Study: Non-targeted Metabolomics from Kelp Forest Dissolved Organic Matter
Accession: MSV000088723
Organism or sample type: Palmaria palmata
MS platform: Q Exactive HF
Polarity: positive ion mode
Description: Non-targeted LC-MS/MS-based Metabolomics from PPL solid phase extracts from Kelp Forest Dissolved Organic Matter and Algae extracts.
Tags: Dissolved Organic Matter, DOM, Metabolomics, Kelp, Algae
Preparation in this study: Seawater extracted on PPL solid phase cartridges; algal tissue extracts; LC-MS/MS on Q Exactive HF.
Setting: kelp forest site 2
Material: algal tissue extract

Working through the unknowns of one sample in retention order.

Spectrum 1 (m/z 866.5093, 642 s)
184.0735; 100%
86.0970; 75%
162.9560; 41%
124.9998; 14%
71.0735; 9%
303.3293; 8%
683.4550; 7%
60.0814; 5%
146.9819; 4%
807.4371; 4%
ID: Small ions: 86.0970 C5H12N+, 60.0814 C3H10N+. No formula scored well. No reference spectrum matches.

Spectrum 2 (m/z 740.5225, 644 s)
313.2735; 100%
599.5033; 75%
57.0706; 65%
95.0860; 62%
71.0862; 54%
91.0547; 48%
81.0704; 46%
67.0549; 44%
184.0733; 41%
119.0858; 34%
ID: The ion is C41H75NO8P+. Estimated probability 1.00.
Annotated peaks: 57.0706: C4H9+; 67.0549: C5H7+; 71.0862: C5H11+; 81.0704: C6H9+; 91.0547: C7H7+; 95.0860: C7H11+; 119.0858: C9H11+; 184.0733: C5H15NO4P+; 599.5033: C39H67O4+

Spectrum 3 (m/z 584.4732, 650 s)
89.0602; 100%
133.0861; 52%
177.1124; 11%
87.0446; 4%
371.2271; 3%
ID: Tentatively CCCCCCCCCCCCCCOCCOCCOCCOCCOCCOCCOCCOCCO or a related isomer (C30H62O9, [M+NH4]+). Estimated probability 0.60.
Annotated peaks: 87.0446: C4H7O2+; 89.0602: C4H9O2+; 133.0861: C6H13O3+; 177.1124: C8H17O4+
Chance of each structure for C30H62O9 [M+NH4]+: CCCCCCCCCCCCCCOCCOCCOCCOCCOCCOCCOCCOCCO (0.60); other (0.40)

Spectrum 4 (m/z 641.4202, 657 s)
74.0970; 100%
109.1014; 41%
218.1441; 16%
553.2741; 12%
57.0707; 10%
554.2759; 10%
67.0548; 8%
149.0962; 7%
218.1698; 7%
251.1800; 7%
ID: Tentative composition C42H57O5+. Some main peaks are unassigned, so the spectrum may be mixed.

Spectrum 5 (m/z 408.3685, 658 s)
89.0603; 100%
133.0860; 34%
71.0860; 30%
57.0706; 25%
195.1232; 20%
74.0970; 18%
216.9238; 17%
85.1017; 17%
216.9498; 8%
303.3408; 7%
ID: Tentatively 2-[2-[2-(2-tetradecoxyethoxy)ethoxy]ethoxy]ethanol, CCCCCCCCCCCCCCOCCOCCOCCOCCO or a related isomer (C22H46O5, [M+NH4]+). Estimated probability 0.61.
Annotated peaks: 57.0706: C4H9+; 71.0860: C5H11+; 85.1017: C6H13+; 195.1232: C8H19O5+
Chance of each structure for C22H46O5 [M+NH4]+: 2-[2-[2-(2-tetradecoxyethoxy)ethoxy]ethoxy]ethanol, CCCCCCCCCCCCCCOCCOCCOCCOCCO (0.61); other (0.39)

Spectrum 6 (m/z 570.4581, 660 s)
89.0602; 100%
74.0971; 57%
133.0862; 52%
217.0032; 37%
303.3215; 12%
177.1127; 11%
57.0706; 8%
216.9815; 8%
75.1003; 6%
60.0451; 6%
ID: Tentative composition C29H64NO9+. Class: Organooxygen compounds. Estimated probability 0.83.
Annotated peaks: 57.0706: C4H9+; 89.0602: C4H9O2+; 133.0862: C6H13O3+; 177.1127: C8H17O4+

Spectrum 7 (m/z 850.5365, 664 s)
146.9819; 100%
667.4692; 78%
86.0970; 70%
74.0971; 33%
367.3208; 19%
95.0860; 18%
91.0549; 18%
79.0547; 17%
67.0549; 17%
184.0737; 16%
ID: C48H78NNaO8P+; most likely C48H78NO8P as [M+Na]+. No structure assigned. Class: Glycerophospholipids. Estimated probability 0.89.
Annotated peaks: 67.0549: C5H7+; 74.0971: C4H12N+; 79.0547: C6H7+; 86.0970: C5H12N+; 91.0549: C7H7+; 95.0860: C7H11+; 146.9819: C2H5NaO4P+; 367.3208: C23H43O3+; 667.4692: C36H69NaO7P+

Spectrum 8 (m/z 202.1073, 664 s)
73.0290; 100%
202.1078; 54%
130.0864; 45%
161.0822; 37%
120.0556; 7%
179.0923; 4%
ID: Tentative composition C9H16NO4+. This spectrum alone may not be enough to confirm it. Estimated probability 0.83.
Annotated peaks: 73.0290: C3H5O2+; 130.0864: C6H12NO2+ loss of C3H4O2; 161.0822: C7H13O4+ loss of C2H3N; 202.1078: C9H16NO4+ precursor

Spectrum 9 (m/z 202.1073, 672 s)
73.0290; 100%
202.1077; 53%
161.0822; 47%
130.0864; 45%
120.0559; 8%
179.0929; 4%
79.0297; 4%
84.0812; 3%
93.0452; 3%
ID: The ion is C9H16NO4+. This scan alone may not settle the call. Estimated probability 0.97.
Annotated peaks: 73.0290: C3H5O2+; 130.0864: C6H12NO2+ loss of C3H4O2; 161.0822: C7H13O4+ loss of C2H3N; 202.1077: C9H16NO4+ precursor

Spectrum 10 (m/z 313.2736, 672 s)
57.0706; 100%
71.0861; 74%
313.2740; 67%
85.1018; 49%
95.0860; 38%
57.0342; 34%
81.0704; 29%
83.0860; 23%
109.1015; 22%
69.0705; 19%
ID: Likely the lipid MG 16:0 (C19H38O4, [M+H-H2O]+). Estimated probability 0.84.
Annotated peaks: 57.0342: C3H5O+; 57.0706: C4H9+; 69.0705: C5H9+; 71.0861: C5H11+; 81.0704: C6H9+; 83.0860: C6H11+; 85.1018: C6H13+; 95.0860: C7H11+; 109.1015: C8H13+; 313.2740: C19H37O3+ precursor

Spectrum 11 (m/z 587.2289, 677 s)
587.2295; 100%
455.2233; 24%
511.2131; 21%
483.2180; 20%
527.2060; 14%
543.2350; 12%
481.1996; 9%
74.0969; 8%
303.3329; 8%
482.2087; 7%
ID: C35H31N4O5+; most likely C35H30N4O5 as [M+H]+. No structure assigned.

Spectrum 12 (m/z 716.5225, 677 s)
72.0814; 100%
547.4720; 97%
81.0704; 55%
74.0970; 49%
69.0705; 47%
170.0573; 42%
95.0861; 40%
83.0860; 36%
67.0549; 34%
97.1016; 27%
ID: Tentatively CCCCCCC=CCCCCCCCC(=O)OCC(COP(=O)(O)OCCN(C)C)OC(=O)CCCCCCCC=CCCCCCC or a related isomer (C39H74NO8P, [M+H]+). Estimated probability 0.53.
Annotated peaks: 67.0549: C5H7+; 69.0705: C5H9+; 72.0814: C4H10N+; 74.0970: C4H12N+; 81.0704: C6H9+; 83.0860: C6H11+; 95.0861: C7H11+; 97.1016: C7H13+; 170.0573: C4H13NO4P+; 547.4720: C35H63O4+
Chance of each structure for C39H74NO8P [M+H]+: CCCCCCC=CCCCCCCCC(=O)OCC(COP(=O)(O)OCCN(C)C)OC(=O)CCCCCCCC=CCCCCCC (0.53); CCCCCC=CCC=CCCCCCCCC(=O)OC(COC(=O)CCCCCCCCCCCCC)COP(=O)(O)OCCN(C)C (0.07); CCCCCC=CCC=CCCCCCCCC(=O)OCC(COP(=O)(O)OCCN(C)C)OC(=O)CCCCCCCCCCCCC (0.06); other (0.34)

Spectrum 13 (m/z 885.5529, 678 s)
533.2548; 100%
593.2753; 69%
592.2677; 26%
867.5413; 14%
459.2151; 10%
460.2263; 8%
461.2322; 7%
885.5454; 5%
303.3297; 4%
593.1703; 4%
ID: C55H73N4O6+; most likely C55H72N4O6 as [M+H]+. No structure assigned.

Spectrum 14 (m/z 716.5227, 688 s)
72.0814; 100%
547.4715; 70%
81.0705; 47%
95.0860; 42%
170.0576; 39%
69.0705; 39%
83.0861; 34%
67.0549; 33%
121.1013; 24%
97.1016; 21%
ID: Tentatively CCCCCCC=CCCCCCCCC(=O)OCC(COP(=O)(O)OCCN(C)C)OC(=O)CCCCCCCC=CCCCCCC or a related isomer (C39H74NO8P, [M+H]+). Class: Glycerophospholipids. Estimated probability 0.53.
Annotated peaks: 67.0549: C5H7+; 69.0705: C5H9+; 72.0814: C4H10N+; 81.0705: C6H9+; 83.0861: C6H11+; 95.0860: C7H11+; 97.1016: C7H13+; 121.1013: C9H13+; 170.0576: C4H13NO4P+
Chance of each structure for C39H74NO8P [M+H]+: CCCCCCC=CCCCCCCCC(=O)OCC(COP(=O)(O)OCCN(C)C)OC(=O)CCCCCCCC=CCCCCCC (0.53); CCCCCC=CCC=CCCCCCCCC(=O)OC(COC(=O)CCCCCCCCCCCCC)COP(=O)(O)OCCN(C)C (0.07); CCCCCC=CCC=CCCCCCCCC(=O)OCC(COP(=O)(O)OCCN(C)C)OC(=O)CCCCCCCCCCCCC (0.06); other (0.34)

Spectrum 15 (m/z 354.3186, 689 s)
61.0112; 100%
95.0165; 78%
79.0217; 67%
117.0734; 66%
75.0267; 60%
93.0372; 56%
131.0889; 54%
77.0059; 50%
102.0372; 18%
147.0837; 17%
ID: No formula scored well. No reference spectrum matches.

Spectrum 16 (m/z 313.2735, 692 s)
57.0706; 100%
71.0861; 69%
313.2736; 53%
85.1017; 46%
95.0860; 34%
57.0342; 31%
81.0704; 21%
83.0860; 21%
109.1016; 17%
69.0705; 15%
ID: Likely the lipid MG 16:0 (C19H38O4, [M+H-H2O]+). Estimated probability 0.84.
Annotated peaks: 57.0342: C3H5O+; 57.0706: C4H9+; 69.0705: C5H9+; 71.0861: C5H11+; 81.0704: C6H9+; 83.0860: C6H11+; 85.1017: C6H13+; 95.0860: C7H11+; 109.1016: C8H13+; 313.2736: C19H37O3+ precursor

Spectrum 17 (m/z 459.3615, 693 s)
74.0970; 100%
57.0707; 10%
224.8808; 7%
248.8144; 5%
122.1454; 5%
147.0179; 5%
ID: Small ions: 74.0970 C4H12N+. Candidate ion formulas, none certain: C25H51N2O3S+ (45% of fragment height). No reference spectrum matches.

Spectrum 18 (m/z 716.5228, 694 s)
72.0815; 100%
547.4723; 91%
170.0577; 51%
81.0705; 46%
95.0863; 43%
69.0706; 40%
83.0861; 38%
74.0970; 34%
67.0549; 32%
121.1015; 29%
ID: Tentatively CCCCCCC=CCCCCCCCC(=O)OCC(COP(=O)(O)OCCN(C)C)OC(=O)CCCCCCCC=CCCCCCC or a related isomer (C39H74NO8P, [M+H]+). Class: Glycerophospholipids. Estimated probability 0.53.
Annotated peaks: 67.0549: C5H7+; 69.0706: C5H9+; 72.0815: C4H10N+; 74.0970: C4H12N+; 81.0705: C6H9+; 83.0861: C6H11+; 95.0863: C7H11+; 121.1015: C9H13+; 170.0577: C4H13NO4P+; 547.4723: C35H63O4+
Chance of each structure for C39H74NO8P [M+H]+: CCCCCCC=CCCCCCCCC(=O)OCC(COP(=O)(O)OCCN(C)C)OC(=O)CCCCCCCC=CCCCCCC (0.53); CCCCCC=CCC=CCCCCCCCC(=O)OC(COC(=O)CCCCCCCCCCCCC)COP(=O)(O)OCCN(C)C (0.07); CCCCCC=CCC=CCCCCCCCC(=O)OCC(COP(=O)(O)OCCN(C)C)OC(=O)CCCCCCCCCCCCC (0.06); other (0.34)

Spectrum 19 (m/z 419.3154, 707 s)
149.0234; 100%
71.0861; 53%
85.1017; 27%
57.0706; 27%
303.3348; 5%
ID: C26H43O4+; most likely C26H42O4 as [M+H]+. No structure assigned. Class: Benzene and substituted derivatives. Estimated probability 0.98.
Annotated peaks: 57.0706: C4H9+; 71.0861: C5H11+; 85.1017: C6H13+; 149.0234: C8H5O3+
Chance of each structure for C26H42O4 [M+H]+: Diisononyl phthalate, CC(C)CCCCCCOC(=O)c1ccccc1C(=O)OCCCCCCC(C)C (0.30); Bis(3,5,5-trimethylhexyl) phthalate, CC(CCOC(=O)c1ccccc1C(=O)OCCC(C)CC(C)(C)C)CC(C)(C)C (0.05); bis(2,4-dimethylheptyl) benzene-1,2-dicarboxylate, CCCC(C)CC(C)COC(=O)c1ccccc1C(=O)OCC(C)CC(C)CCC (0.03); other (0.62)

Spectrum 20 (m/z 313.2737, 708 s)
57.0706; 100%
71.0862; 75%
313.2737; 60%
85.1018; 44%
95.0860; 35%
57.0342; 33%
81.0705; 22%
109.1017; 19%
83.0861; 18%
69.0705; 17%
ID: Likely the lipid MG 16:0 (C19H38O4, [M+H-H2O]+). Estimated probability 0.84.
Annotated peaks: 57.0342: C3H5O+; 57.0706: C4H9+; 69.0705: C5H9+; 71.0862: C5H11+; 81.0705: C6H9+; 83.0861: C6H11+; 85.1018: C6H13+; 95.0860: C7H11+; 109.1017: C8H13+; 313.2737: C19H37O3+ precursor

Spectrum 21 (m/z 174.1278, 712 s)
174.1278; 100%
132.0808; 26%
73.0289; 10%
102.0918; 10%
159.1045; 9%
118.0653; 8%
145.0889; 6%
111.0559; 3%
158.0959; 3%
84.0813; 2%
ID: Likely 2,2,4-Trimethyl-1,2-dihydroquinoline, CC1=CC(C)(C)Nc2ccccc21 or a close isomer (C12H15N, [M+H]+). Class: Quinolines and derivatives. Estimated probability 0.71.
Annotated peaks: 84.0813: C5H10N+ loss of C7H6; 118.0653: C8H8N+ loss of C4H8; 132.0808: C9H10N+ loss of C3H6; 145.0889: C10H11N+•; 158.0959: C11H12N+ loss of CH4; 159.1045: C11H13N+•; 174.1278: C12H16N+ precursor
Chance of each structure for C12H15N [M+H]+: 2,2,4-Trimethyl-1,2-dihydroquinoline, CC1=CC(C)(C)Nc2ccccc21 (0.46); other (0.54)

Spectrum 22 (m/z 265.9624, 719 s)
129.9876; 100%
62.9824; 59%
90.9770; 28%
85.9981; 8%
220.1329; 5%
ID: Reads as inorganic or metal-containing ion. Estimated probability 0.80.

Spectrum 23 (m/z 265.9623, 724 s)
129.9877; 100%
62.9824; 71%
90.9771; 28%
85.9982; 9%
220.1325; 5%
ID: Reads as inorganic or metal-containing ion. Estimated probability 0.80.

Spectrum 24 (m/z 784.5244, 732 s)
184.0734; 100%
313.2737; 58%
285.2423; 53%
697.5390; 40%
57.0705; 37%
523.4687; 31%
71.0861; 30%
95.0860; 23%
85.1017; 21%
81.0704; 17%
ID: Small ions: 95.0860 C7H11+, 85.1017 C6H13+, 81.0704 C6H9+, 71.0861 C5H11+, 57.0705 C4H9+. No formula scored well. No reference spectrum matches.

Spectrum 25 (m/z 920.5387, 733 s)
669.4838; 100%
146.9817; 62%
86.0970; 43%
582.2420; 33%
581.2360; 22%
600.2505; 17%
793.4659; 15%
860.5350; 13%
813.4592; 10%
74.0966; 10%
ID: Small ions: 86.0970 C5H12N+, 74.0966 C4H12N+. Often a marker: 86.0970 (leucine or isoleucine immonium); isomers are possible. No formula scored well. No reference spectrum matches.

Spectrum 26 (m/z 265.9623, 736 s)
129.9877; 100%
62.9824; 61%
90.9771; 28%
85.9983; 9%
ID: Reads as inorganic or metal-containing ion. Estimated probability 0.80.

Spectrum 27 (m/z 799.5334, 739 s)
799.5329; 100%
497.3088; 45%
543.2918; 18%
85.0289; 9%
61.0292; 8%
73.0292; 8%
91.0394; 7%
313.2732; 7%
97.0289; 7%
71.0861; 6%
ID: C45H76NaO10+; most likely C45H76O10 as [M+Na]+. No structure assigned. Estimated probability 0.71.
Annotated peaks: 61.0292: C2H5O2+; 71.0861: C5H11+; 73.0292: C3H5O2+; 85.0289: C4H5O2+; 91.0394: C3H7O3+; 97.0289: C5H5O2+; 497.3088: C25H46NaO8+; 799.5329: C45H76NaO10+ precursor

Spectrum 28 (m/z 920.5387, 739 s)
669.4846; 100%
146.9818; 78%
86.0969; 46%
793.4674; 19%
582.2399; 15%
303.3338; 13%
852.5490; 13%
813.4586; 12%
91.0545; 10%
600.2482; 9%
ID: Small ions: 91.0545 C7H7+, 86.0969 C5H12N+. Often a marker: 86.0969 (leucine or isoleucine immonium); isomers are possible. No formula scored well. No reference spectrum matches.

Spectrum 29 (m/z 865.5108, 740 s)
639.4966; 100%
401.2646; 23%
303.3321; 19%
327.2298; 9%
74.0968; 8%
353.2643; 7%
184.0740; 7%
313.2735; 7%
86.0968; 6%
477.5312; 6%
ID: Small ions: 86.0968 C5H12N+, 74.0968 C4H12N+. No formula scored well. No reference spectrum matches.

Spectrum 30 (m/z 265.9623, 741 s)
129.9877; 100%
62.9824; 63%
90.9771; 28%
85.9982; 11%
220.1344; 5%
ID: Reads as inorganic or metal-containing ion. Estimated probability 0.80.

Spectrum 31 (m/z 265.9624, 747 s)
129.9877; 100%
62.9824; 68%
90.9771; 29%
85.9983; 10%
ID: Reads as inorganic or metal-containing ion. Estimated probability 0.80.

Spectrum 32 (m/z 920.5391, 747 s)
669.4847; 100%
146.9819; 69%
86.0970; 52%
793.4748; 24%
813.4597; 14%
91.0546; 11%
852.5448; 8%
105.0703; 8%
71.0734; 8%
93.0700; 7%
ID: Small ions: 105.0703 C8H9+, 93.0700 C7H9+, 91.0546 C7H7+, 86.0970 C5H12N+. Often a marker: 86.0970 (leucine or isoleucine immonium); isomers are possible. No formula scored well. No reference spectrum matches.

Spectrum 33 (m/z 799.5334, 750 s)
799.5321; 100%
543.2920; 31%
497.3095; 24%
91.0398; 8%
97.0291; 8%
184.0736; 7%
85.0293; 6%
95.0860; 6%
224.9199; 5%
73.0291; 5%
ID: Tentative composition C45H76NaO10+. This scan alone may not settle the call.

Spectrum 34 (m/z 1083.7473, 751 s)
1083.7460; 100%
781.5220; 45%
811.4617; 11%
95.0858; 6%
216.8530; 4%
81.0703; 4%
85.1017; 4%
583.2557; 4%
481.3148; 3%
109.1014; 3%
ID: Small ions: 109.1014 C8H13+, 95.0858 C7H11+, 85.1017 C6H13+, 81.0703 C6H9+. No formula scored well. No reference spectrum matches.
